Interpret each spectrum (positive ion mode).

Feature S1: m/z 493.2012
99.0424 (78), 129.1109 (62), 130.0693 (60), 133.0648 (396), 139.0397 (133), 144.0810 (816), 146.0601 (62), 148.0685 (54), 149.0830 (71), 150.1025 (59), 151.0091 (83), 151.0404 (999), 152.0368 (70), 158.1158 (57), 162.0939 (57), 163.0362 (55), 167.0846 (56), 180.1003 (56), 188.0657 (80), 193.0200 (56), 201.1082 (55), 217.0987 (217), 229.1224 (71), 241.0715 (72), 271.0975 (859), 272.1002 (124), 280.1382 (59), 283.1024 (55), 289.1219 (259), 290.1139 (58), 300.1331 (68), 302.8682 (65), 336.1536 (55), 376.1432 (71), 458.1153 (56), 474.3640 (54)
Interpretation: Small ions: 150.1025 C8H12N3+, 144.0810 C10H10N+, 139.0397 C7H7O3+. RT = 2.4 min

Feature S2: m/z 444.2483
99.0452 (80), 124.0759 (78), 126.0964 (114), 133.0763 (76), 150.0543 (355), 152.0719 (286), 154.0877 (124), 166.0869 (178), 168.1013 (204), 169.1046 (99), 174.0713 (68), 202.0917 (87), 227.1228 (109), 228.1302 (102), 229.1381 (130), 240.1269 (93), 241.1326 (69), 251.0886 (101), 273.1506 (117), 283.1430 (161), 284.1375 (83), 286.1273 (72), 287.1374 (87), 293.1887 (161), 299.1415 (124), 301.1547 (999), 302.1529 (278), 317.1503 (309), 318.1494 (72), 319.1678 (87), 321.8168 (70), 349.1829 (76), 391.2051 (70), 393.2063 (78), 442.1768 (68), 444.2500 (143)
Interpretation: Small ions: 133.0763 C8H9N2+, 99.0452 C5H7O2+. RT = 2.1 min

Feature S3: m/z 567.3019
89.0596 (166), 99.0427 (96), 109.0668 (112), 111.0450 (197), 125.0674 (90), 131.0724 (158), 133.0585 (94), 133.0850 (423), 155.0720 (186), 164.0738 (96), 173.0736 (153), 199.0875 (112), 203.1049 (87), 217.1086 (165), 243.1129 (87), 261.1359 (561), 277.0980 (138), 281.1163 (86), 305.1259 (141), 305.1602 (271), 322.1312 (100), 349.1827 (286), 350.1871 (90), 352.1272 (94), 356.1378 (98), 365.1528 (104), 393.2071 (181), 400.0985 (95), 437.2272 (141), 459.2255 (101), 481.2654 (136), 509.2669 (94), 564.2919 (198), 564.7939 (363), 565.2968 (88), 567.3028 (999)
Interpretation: Small ions: 111.0450 C6H7O2+, 89.0596 C4H9O2+. RT = 2.1 min

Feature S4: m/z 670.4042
116.0720 (86), 119.0505 (61), 131.0878 (61), 133.0864 (86), 136.0779 (63), 146.0953 (56), 147.0453 (160), 153.0552 (58, C8H9O3+), 155.0727 (66), 173.0629 (56), 173.0860 (59), 179.1302 (60), 187.0762 (108, C12H11O2+), 188.1644 (215, C10H22NO2+), 205.0868 (999, C12H13O3+), 206.0923 (174), 241.1502 (61), 262.1430 (228, C15H20NO3+), 263.1332 (58), 276.1609 (102, C16H22NO3+), 333.2226 (376, C24H29O+), 334.2186 (75, C23H28NO+), 345.1623 (63), 437.2329 (125, C27H33O5+), 448.3031 (114, C21H42N3O7+), 448.3351 (109), 475.9852 (56), 481.2657 (63), 537.3054 (136, C27H43N3O8+•), 538.3064 (56), 602.0123 (65), 622.0297 (141), 623.0369 (74), 652.3891 (89), 668.3173 (70), 670.4087 (705, precursor)
Interpretation: Tentative composition C37H56N3O8+. Estimated probability 0.59. RT = 2.5 min

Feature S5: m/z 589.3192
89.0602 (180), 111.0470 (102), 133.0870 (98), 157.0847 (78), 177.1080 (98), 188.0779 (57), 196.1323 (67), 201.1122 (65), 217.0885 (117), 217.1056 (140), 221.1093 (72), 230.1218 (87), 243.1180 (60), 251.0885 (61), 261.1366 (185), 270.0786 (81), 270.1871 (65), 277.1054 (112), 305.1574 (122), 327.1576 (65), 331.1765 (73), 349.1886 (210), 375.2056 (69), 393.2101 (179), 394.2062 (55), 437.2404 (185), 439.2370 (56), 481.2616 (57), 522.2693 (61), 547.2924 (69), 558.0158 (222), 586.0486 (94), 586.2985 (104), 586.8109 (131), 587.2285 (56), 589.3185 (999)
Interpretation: Small ions: 133.0870 C6H13O3+, 89.0602 C4H9O2+. RT = 2.2 min

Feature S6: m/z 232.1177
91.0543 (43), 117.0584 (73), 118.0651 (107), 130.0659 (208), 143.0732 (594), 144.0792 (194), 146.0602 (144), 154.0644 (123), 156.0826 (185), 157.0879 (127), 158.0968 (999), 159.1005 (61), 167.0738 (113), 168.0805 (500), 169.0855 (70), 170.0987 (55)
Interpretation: Small ions: 158.0968 C11H12N+, 130.0659 C9H8N+. RT = 0.8 min

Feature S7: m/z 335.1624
138.0924 (59, C8H12NO+), 147.0431 (52), 173.0677 (57), 212.1057 (77), 213.1035 (117, C13H13N2O+), 214.1065 (70, C10H16NO4+), 214.1227 (89, C14H16NO+), 215.1178 (46, C13H15N2O+), 227.0786 (42), 227.1151 (53), 228.0934 (45), 229.1337 (307, C14H17N2O+), 240.0885 (63), 241.0953 (280, C11H15NO5+•), 242.0902 (44), 242.1093 (68), 243.1157 (66), 255.1152 (62), 257.1301 (999, C15H17N2O2+ (loss of C2H6O3)), 258.1327 (150), 283.1116 (60), 285.1240 (103, C16H17N2O3+ (loss of CH6O2)), 320.0865 (42)
Interpretation: C17H23N2O5+; most likely C17H22N2O5 as [M+H]+. No structure assigned. Estimated probability 0.90. RT = 2.4 min

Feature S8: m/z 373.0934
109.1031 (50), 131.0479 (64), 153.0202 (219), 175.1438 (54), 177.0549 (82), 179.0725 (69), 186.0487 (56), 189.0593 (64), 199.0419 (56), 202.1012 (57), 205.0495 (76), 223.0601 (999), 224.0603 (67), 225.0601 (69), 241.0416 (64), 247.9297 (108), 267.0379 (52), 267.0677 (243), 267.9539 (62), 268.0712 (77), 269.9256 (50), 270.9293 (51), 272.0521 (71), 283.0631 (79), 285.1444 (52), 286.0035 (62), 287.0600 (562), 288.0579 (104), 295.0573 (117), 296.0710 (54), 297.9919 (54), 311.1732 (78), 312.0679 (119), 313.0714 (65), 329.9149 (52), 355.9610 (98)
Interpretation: The ion is C19H17O8+. Another ion of the same compound would help confirm this. RT = 0.7 min

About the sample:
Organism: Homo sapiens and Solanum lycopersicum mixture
MS platform: maXis
Extract: 70/30 methanol/water, SPE Oasis HLB
Serum percent: 0
Material: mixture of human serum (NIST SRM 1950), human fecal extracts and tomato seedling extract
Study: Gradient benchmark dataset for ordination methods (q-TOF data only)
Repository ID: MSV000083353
